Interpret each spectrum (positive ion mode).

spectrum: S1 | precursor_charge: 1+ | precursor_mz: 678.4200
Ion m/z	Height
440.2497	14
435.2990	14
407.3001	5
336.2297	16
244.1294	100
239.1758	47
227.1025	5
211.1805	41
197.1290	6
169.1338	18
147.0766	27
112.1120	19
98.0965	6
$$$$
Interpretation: Best ion formula, uncertain: C33H56N7O8+. Elutes at 2.7 min.
Fragment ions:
440.2497 = C20H34N5O6+
407.3001 = C21H43O7+
336.2297 = C20H32O4+•
244.1294 = C10H18N3O4+
239.1758 = C13H23N2O2+
227.1025 = C10H15N2O4+
211.1805 = C12H23N2O+
197.1290 = C10H17N2O2+
169.1338 = C9H17N2O+
147.0766 = C5H11N2O3+
112.1120 = C7H14N+
98.0965 = C6H12N+

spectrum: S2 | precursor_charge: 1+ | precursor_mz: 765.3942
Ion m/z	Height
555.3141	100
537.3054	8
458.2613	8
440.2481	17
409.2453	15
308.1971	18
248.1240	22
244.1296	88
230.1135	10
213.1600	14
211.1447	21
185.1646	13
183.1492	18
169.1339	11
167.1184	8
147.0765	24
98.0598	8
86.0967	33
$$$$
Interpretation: Small ions: 169.1339 C9H17N2O+, 167.1184 C9H15N2O+, 147.0765 C5H11N2O3+, 98.0598 C5H8NO+, 86.0967 C5H12N+. Elutes at 2.8 min.

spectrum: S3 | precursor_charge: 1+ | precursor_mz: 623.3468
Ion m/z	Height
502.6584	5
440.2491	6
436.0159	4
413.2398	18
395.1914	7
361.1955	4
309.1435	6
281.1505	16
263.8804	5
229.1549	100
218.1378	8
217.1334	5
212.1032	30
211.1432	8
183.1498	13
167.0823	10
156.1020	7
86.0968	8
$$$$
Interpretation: Small ions: 156.1020 C8H14NO2+, 86.0968 C5H12N+. Elutes at 2.8 min.

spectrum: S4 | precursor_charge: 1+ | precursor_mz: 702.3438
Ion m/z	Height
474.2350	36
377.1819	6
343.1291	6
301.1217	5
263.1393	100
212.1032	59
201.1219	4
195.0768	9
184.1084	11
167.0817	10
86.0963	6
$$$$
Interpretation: Small ions: 167.0817 C8H11N2O2+, 86.0963 C5H12N+. Elutes at 2.9 min.

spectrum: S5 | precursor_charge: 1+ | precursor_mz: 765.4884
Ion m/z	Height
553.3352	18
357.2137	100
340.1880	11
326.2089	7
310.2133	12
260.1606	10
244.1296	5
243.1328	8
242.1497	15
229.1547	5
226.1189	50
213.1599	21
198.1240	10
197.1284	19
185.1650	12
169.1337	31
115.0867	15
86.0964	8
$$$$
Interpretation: C37H65N8O9+; most likely C37H64N8O9 as [M+H]+. No structure assigned. Elutes at 3.0 min.
Fragment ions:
553.3352 = C26H45N6O7+
357.2137 = C16H29N4O5+
326.2089 = C17H24N7+
310.2133 = C16H28N3O3+
260.1606 = C11H22N3O4+
244.1296 = C10H18N3O4+
242.1497 = C11H20N3O3+
229.1547 = C11H21N2O3+
226.1189 = C10H16N3O3+
213.1599 = C11H21N2O2+
198.1240 = C9H16N3O2+
197.1284 = C10H17N2O2+
185.1650 = C10H21N2O+
169.1337 = C9H17N2O+
115.0867 = C5H11N2O+
86.0964 = C5H12N+

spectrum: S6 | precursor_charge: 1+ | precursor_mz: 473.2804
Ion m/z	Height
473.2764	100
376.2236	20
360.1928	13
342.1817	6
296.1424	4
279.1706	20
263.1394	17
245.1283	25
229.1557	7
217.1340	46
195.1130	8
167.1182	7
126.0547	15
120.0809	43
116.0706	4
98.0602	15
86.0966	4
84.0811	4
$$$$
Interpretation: Small ions: 167.1182 C9H15N2O+, 126.0547 C6H8NO2+, 120.0809 C8H10N+, 116.0706 C5H10NO2+, 98.0602 C5H8NO+, 86.0966 C5H12N+, 84.0811 C5H10N+. Candidate ion formulas, none certain: C30H37N2O3+, score 0.42. Elutes at 3.3 min.

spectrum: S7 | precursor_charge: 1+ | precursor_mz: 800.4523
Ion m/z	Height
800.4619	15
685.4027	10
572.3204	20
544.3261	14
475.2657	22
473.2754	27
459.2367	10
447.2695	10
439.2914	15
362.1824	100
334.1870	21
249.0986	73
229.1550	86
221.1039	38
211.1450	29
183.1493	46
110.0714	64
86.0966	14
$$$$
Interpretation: Small ions: 110.0714 C5H8N3+, 86.0966 C5H12N+. Elutes at 3.3 min.

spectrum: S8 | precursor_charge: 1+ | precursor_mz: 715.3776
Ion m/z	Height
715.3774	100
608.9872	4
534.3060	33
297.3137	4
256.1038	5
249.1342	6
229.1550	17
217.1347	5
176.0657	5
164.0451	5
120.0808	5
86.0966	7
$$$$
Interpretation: Small ions: 164.0451 C7H6N3O2+, 120.0808 C8H10N+, 86.0966 C5H12N+. Elutes at 3.4 min.

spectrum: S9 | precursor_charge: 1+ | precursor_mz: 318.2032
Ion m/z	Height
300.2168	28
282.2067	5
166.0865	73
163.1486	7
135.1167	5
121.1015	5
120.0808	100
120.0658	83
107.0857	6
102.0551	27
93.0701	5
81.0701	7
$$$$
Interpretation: Small ions: 166.0865 C9H12NO2+, 163.1486 C12H19+, 135.1167 C10H15+, 120.0808 C8H10N+, 120.0658 C4H10NO3+, 107.0857 C8H11+, 102.0551 C4H8NO2+, 93.0701 C7H9+, 81.0701 C6H9+. Elutes at 3.8 min.

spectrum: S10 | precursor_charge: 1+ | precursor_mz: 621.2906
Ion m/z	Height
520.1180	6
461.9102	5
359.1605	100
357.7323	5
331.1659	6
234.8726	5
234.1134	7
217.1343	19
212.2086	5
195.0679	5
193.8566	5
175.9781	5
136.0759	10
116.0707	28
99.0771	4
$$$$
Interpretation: C33H41N4O8+; most likely C33H40N4O8 as [M+H]+. No structure assigned. Likely class: Carboxylic acids and derivatives. Elutes at 3.9 min.
Fragment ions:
359.1605 = C19H23N2O5+
331.1659 = C18H23N2O4+
234.1134 = C13H16NO3+
217.1343 = C13H17N2O+
136.0759 = C8H10NO+
116.0707 = C5H10NO2+

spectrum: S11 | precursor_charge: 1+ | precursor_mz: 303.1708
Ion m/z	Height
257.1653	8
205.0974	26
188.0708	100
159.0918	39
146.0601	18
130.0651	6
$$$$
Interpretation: C17H23N2O3+; most likely C17H22N2O3 as [M+H]+. No structure assigned. Likely class: Carboxylic acids and derivatives. Elutes at 3.9 min.
Possible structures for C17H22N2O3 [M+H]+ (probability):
2-(hexanoylamino)-3-(1H-indol-3-yl)propanoic acid, CCCCCC(=O)NC(Cc1c[nH]c2ccccc12)C(=O)O (in silico) (9%)
3-(1H-indol-3-yl)-2-(3-methylpentanoylamino)propanoic acid, CCC(C)CC(=O)NC(Cc1c[nH]c2ccccc12)C(=O)O (8%)
CC(C)C(C)C(=O)NC(Cc1c[nH]c2ccccc12)C(=O)O (7%)
other (76%)
Fragment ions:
257.1653 = C16H21N2O+ loss of CH2O2
205.0974 = C11H13N2O2+ loss of C6H10O
188.0708 = C11H10NO2+
159.0918 = C10H11N2+
146.0601 = C9H8NO+
130.0651 = C9H8N+

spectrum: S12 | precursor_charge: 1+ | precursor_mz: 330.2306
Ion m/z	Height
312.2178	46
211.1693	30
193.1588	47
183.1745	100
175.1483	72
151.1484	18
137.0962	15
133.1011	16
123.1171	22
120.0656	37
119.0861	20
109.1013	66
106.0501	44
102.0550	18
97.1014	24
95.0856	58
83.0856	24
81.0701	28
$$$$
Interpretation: Small ions: 151.1484 C11H19+, 137.0962 C9H13O+, 123.1171 C9H15+, 119.0861 C9H11+, 109.1013 C8H13+, 102.0550 C4H8NO2+, 97.1014 C7H13+, 95.0856 C7H11+, 83.0856 C6H11+, 81.0701 C6H9+. Candidate ion formulas, none certain: C16H33N3O2P+, score 0.86. Top candidate: [M+H]+ of C16H32N3O2P. Elutes at 4.2 min.

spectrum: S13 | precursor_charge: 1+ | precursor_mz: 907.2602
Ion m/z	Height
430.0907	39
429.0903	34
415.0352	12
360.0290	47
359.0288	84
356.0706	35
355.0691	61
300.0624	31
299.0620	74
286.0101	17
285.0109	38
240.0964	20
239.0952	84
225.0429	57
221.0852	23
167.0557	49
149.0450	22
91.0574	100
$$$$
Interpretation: Reads as siloxane background ion. Elutes at 5.7 min.

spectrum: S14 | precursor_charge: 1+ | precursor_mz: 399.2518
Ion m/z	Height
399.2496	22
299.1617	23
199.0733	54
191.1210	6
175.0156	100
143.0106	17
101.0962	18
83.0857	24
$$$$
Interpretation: Likely Tri(butoxyethyl)phosphate, CCCCOCCOP(=O)(OCCOCCCC)OCCOCCCC or a close isomer (C18H39O7P, [M+H]+). Likely class: Organic phosphoric acids and derivatives. Elutes at 5.8 min.
Possible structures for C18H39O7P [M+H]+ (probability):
Tri(butoxyethyl)phosphate, CCCCOCCOP(=O)(OCCOCCCC)OCCOCCCC (43%)
other (57%)
Fragment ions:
399.2496 = precursor
299.1617 = C12H28O6P+
199.0733 = C6H16O5P+
175.0156 = C6H8O4P+
143.0106 = C2H8O5P+
101.0962 = C6H13O+
83.0857 = C6H11+

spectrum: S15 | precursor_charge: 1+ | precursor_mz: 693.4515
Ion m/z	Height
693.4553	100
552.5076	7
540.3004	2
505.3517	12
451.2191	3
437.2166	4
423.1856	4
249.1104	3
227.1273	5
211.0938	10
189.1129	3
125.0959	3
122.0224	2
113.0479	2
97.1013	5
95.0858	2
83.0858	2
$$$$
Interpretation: Small ions: 125.0959 C8H13O+, 97.1013 C7H13+, 95.0858 C7H11+, 83.0858 C6H11+. Elutes at 5.9 min.

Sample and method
Sample origin: Bacillus subtilis
Mass spectrometer: Q Exactive
This injection: strain: ALBA01; treatment: pre-ST (never exposed to fungus)
Study: Bacillus-Fungus interaction IV
Tags: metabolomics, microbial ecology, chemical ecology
